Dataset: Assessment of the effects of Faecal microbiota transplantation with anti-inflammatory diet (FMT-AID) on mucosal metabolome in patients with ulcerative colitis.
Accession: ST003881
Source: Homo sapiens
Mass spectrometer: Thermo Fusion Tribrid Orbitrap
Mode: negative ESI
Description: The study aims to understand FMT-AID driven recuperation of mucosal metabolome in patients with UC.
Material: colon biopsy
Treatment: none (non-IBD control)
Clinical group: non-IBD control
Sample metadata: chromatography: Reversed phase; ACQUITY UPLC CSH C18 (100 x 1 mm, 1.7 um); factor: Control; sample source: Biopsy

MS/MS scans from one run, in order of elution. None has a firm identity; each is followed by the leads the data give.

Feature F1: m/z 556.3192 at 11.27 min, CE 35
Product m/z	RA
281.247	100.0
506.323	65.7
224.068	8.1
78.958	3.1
Tentatively the lipid LPC 18:1 (C26H52NO7P, [M+Cl]-). Estimated probability 0.57.
Annotated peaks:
281.247 C18H33O2-

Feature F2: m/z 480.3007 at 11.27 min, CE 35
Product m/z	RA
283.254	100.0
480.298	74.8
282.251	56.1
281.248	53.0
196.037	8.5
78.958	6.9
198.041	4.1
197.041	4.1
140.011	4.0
Tentatively the lipid LPE 18:1 (C23H46NO7P, [M-H]-). What was isolated is the M+2 isotope of that ion. Estimated probability 0.52.

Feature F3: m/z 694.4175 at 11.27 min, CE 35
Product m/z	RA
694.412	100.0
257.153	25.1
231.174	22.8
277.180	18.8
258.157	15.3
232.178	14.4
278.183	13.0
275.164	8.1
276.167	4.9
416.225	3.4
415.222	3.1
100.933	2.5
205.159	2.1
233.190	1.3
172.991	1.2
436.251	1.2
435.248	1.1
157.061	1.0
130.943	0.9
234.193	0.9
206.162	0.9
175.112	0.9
C40H57N2O8-; most likely C40H58N2O8 as [M-H]-. No structure assigned. Likely class: Carboxylic acids and derivatives. What was isolated is the M+1 isotope of that ion. Estimated probability 0.88.

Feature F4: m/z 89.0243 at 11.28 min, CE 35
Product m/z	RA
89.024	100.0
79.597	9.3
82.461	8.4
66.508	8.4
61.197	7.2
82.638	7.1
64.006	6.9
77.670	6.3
Ion formula probably C3H5O3-. A better scan would help confirm this.

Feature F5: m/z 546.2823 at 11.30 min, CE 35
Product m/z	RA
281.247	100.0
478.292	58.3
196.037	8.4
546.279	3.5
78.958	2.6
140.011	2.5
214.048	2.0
Tentatively the lipid LPE 18:1 (C23H46NO7P, [M-H+HCOONa]-). This ion alone may not settle the call. Estimated probability 0.52.
Annotated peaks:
281.247 C18H33O2-
478.292 C23H45NO7P- (loss of CHNaO2)
546.279 C24H46NNaO9P- (precursor)

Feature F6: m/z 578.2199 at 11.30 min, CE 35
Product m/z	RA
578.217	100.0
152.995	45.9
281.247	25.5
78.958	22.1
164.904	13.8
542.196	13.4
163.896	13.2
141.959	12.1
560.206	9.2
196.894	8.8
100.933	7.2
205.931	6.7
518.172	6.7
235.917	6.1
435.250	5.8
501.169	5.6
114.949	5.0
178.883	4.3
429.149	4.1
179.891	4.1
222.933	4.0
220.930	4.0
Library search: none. Formula: undetermined. Precursor loses H2O to 560.206, 2 H2O to 542.196.

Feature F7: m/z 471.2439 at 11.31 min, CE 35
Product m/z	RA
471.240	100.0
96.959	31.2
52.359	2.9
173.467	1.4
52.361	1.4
C24H39O7S-; most likely C24H40O7S as [M-H]-. No structure assigned. Likely class: Steroids and steroid derivatives. A better scan would help confirm this. Estimated probability 0.90.
Structure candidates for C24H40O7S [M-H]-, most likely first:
3-Ketopetromyzonol sulfate, CC(CCCOS(=O)(=O)O)C1CCC2C3C(O)CC4CC(=O)CCC4(C)C3CC(O)C12C: 0.13
deoxycholic acid 12-sulfate, CC(CCC(=O)O)C1CCC2C3CCC4CC(O)CCC4(C)C3CC(OS(=O)(=O)O)C12C: 0.04
Chenodeoxycholic acid sulfate, CC(CCC(=O)O)C1CCC2C3C(OS(=O)(=O)O)CC4CC(O)CCC4(C)C3CCC12C: 0.04
Ursodeoxycholic acid 3-sulfate, CC(CCC(=O)O)C1CCC2C3C(O)CC4CC(OS(=O)(=O)O)CCC4(C)C3CCC12C: 0.04
deoxycholic acid sulfate, CC(CCC(=O)OS(=O)(=O)O)C1CCC2C3C(O)CC4CCCCC4(C)C3CC(O)C12C: 0.03
something else: 0.72
Annotated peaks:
96.959 HO4S-
471.240 C24H39O7S- (precursor)

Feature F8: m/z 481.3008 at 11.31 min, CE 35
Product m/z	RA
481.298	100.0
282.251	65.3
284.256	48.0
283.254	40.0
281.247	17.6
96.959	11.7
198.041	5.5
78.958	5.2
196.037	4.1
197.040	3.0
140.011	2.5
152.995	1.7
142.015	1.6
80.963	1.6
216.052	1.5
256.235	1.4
C27H45O5S-; most likely C27H46O5S as [M-H]-. No structure assigned.

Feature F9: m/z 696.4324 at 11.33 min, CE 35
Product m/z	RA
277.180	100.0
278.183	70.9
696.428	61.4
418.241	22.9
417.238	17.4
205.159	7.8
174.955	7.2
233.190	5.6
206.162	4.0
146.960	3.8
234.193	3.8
[M-H]- of C40H60N2O8, probably Antioxidant 697, CC(C)(C)c1cc(CCC(=O)OCCNC(=O)C(=O)NCCOC(=O)CCc2cc(C(C)(C)C)c(O)c(C(C)(C)C)c2)cc(C(C)(C)C)c1O. What was isolated is the M+1 isotope of that ion. Estimated probability 0.74.

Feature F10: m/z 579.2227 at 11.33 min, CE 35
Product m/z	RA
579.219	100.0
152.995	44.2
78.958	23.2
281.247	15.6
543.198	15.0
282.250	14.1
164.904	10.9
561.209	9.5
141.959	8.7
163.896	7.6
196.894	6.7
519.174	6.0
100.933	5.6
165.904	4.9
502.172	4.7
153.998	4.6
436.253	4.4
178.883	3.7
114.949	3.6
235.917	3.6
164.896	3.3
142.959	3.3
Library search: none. Formula: undetermined. Precursor loses H2O to 561.209, 2 H2O to 543.198.

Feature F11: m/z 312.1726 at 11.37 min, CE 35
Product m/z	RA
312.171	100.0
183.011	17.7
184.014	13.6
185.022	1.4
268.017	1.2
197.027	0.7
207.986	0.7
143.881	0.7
C17H27O3S-; most likely C17H28O3S as [M-H]-. No structure assigned. Likely class: Benzene and substituted derivatives. What was isolated is the M+1 isotope of that ion. Estimated probability 0.93.

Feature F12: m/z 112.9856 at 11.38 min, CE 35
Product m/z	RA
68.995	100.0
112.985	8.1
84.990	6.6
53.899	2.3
[M-H]- of C2HF3O2; best candidate, uncertain: Trifluoroacetic acid, O=C(O)C(F)(F)F. Estimated probability 0.60.
Structure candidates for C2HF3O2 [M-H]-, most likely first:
Trifluoroacetic acid, O=C(O)C(F)(F)F: 0.60
2,2-difluoro-2-hydroxyacetyl fluoride, O=C(F)C(O)(F)F: 0.10
something else: 0.30
Annotated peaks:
68.995 CF3- (loss of CO2)
84.990 CF3O- (loss of CO)
112.985 C2F3O2- (precursor)

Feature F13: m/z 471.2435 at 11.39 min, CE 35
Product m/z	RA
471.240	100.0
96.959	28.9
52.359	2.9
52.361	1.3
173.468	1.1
C24H39O7S-; most likely C24H40O7S as [M-H]-. No structure assigned. Likely class: Steroids and steroid derivatives. A better scan would help confirm this. Estimated probability 0.90.
Structure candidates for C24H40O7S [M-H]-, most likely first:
3-Ketopetromyzonol sulfate, CC(CCCOS(=O)(=O)O)C1CCC2C3C(O)CC4CC(=O)CCC4(C)C3CC(O)C12C: 0.13
deoxycholic acid 12-sulfate, CC(CCC(=O)O)C1CCC2C3CCC4CC(O)CCC4(C)C3CC(OS(=O)(=O)O)C12C: 0.04
Chenodeoxycholic acid sulfate, CC(CCC(=O)O)C1CCC2C3C(OS(=O)(=O)O)CC4CC(O)CCC4(C)C3CCC12C: 0.04
Ursodeoxycholic acid 3-sulfate, CC(CCC(=O)O)C1CCC2C3C(O)CC4CC(OS(=O)(=O)O)CCC4(C)C3CCC12C: 0.04
deoxycholic acid sulfate, CC(CCC(=O)OS(=O)(=O)O)C1CCC2C3C(O)CC4CCCCC4(C)C3CC(O)C12C: 0.03
something else: 0.72
Annotated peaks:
96.959 HO4S-
471.240 C24H39O7S- (precursor)

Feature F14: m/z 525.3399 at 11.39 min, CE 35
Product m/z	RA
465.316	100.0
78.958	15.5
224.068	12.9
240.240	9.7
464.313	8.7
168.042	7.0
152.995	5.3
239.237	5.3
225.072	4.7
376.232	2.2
The ion is C25H51NO8P-. What was isolated is the M+1 isotope of that ion.

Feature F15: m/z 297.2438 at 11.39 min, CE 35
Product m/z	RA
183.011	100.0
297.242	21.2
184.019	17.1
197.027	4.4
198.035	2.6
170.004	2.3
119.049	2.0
C18H33O3-; most likely C18H34O3 as [M-H]-. No structure assigned. The spectrum may be mixed.
